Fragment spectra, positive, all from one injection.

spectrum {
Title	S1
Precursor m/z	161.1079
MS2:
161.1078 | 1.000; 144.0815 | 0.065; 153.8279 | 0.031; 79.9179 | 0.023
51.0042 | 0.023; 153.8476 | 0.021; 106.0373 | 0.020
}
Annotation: Best ion formula, uncertain: C10H13N2+. This scan alone may not settle the call. CE 20.

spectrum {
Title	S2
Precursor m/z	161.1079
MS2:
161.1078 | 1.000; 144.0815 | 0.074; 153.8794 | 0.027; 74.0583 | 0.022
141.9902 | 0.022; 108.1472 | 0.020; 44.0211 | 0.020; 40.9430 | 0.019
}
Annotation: Best ion formula, uncertain: C10H13N2+. This scan alone may not settle the call. CE 20.

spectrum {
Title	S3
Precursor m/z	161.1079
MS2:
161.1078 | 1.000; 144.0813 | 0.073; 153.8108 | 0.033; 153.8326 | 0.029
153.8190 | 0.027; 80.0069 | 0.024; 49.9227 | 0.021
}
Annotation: Likely formula C10H12N2 ([M+H]+, ion C10H13N2+). CE 20.

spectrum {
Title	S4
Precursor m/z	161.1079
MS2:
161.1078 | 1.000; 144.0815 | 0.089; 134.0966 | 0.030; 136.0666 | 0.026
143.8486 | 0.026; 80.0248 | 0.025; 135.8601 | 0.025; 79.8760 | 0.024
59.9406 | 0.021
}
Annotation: Best ion formula, uncertain: C10H13N2+. This scan alone may not settle the call. CE 20.

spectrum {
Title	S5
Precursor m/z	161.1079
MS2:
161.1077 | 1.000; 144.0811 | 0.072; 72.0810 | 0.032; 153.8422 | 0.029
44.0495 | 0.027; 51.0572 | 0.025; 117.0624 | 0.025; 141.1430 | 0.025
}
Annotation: Likely formula C10H12N2 ([M+H]+, ion C10H13N2+). This scan alone may not settle the call. CE 20.
Annotated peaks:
  161.1077 = precursor
  144.0811 = C10H10N+ loss of NH3
  72.0810 = C4H10N+ loss of C6H3N
  44.0495 = C2H6N+
Chance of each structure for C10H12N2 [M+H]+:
  0.11 Tryptamine, NCCc1c[nH]c2ccccc12
  0.07 Anatabine, C1=CCC(c2cccnc2)NC1
  0.05 (2-methyl-3H-indol-5-yl)methanamine, CC1=Nc2ccc(CN)cc2C1
  0.77 something else

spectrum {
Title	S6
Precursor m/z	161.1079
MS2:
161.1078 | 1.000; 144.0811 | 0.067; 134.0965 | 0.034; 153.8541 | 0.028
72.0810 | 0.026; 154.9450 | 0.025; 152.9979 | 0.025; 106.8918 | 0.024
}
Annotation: Likely formula C10H12N2 ([M+H]+, ion C10H13N2+). This scan alone may not settle the call. CE 20.
Annotated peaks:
  161.1078 = precursor
  144.0811 = C10H10N+ loss of NH3
  134.0965 = C9H12N+ loss of HCN
  72.0810 = C4H10N+ loss of C6H3N
Chance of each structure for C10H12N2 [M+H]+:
  0.15 Anatabine, C1=CCC(c2cccnc2)NC1
  0.10 Tryptamine, NCCc1c[nH]c2ccccc12
  0.75 something else

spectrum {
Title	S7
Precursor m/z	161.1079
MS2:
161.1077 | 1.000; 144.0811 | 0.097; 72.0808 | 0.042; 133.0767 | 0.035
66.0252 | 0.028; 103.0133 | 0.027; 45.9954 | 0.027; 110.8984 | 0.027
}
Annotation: Likely formula C10H12N2 ([M+H]+, ion C10H13N2+). This scan alone may not settle the call. CE 20.
Annotated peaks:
  161.1077 = precursor
  144.0811 = C10H10N+ loss of NH3
  133.0767 = C8H9N2+ loss of C2H4
  72.0808 = C4H10N+ loss of C6H3N
Chance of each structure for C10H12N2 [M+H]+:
  0.15 Anatabine, C1=CCC(c2cccnc2)NC1
  0.12 Tryptamine, NCCc1c[nH]c2ccccc12
  0.06 NC1c2cnccc2CC12CC2
  0.04 4,12-diazatricyclo[7.2.1.02,7]dodeca-2(7),3,5-triene, c1cc2c(cn1)C1CCC(C2)N1
  0.03 6,12-diazatricyclo[7.2.1.02,7]dodeca-2(7),3,5-triene, c1cnc2c(c1)C1CCC(C2)N1
  0.60 something else

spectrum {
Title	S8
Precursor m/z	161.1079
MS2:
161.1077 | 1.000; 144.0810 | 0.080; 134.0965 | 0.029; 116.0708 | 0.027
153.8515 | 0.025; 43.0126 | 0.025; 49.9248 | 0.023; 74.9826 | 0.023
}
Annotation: Best ion formula, uncertain: C10H13N2+. This scan alone may not settle the call. CE 20.

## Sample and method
Sample origin: Bacteroides uniformis
Instrument: Thermo Orbitrap Exploris 480
Sample metadata: medium: tryptic soy broth; material: culture supernatant; strain: strain A3; sample source: Human gut bacteria; condition: MECFS; chromatography: Reversed phase; CORTECS UPLC T3 (50 x 2.1mm, 1.6um)
Title: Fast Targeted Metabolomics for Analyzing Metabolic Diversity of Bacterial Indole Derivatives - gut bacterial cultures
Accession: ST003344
